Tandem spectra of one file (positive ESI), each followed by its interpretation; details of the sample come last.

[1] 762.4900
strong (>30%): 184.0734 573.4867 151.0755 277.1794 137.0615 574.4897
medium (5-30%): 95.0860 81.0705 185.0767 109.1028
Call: Fragments with one fitting formula: 95.0860 C7H11+, 81.0705 C6H9+. Formula: undetermined. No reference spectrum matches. Retention 6.8 min.

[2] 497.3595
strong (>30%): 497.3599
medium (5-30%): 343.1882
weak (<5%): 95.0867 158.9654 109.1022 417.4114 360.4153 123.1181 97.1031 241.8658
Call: Tentative composition C30H50NaO4+. Retention 7.2 min.
Candidates for C30H50O4 [M+Na]+, with the chance of each: Diundecyl phthalate, CCCCCCCCCCCOC(=O)c1ccccc1C(=O)OCCCCCCCCCCC (0.12) | bis(2-methyldecyl) benzene-1,2-dicarboxylate, CCCCCCCCC(C)COC(=O)c1ccccc1C(=O)OCC(C)CCCCCCCC (0.03) | not listed (0.85)
Peak formulas, by exact mass: 497.3599: C30H50NaO4+ (precursor) | 343.1882: C19H28NaO4+ (C11H22 lost) | 109.1022: C8H13+

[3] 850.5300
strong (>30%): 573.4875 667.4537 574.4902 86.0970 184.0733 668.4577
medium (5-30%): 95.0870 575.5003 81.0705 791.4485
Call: Fragments with one fitting formula: 86.0970 C5H12N+, 81.0705 C6H9+. Formula: undetermined. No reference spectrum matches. Retention 7.8 min.

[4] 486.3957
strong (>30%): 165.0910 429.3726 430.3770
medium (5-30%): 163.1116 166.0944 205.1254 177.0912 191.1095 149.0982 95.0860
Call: Tentative composition C31H52NO3+. Another ion of the same compound would help confirm this. Retention 7.1 min.
Peak formulas, by exact mass: 429.3726: C29H49O2+ (C2H3NO lost) | 177.0912: C11H13O2+ | 165.0910: C10H13O2+ | 163.1116: C11H15O+ | 95.0860: C7H11+

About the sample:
Sample origin: Zea mays
MS platform: Q-Exactive
Study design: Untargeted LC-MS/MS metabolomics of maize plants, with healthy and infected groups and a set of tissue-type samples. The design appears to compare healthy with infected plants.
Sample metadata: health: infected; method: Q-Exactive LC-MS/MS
Dataset: 3D-Maize I
Tags: Maize, Metabolomics, LC-MS/MS
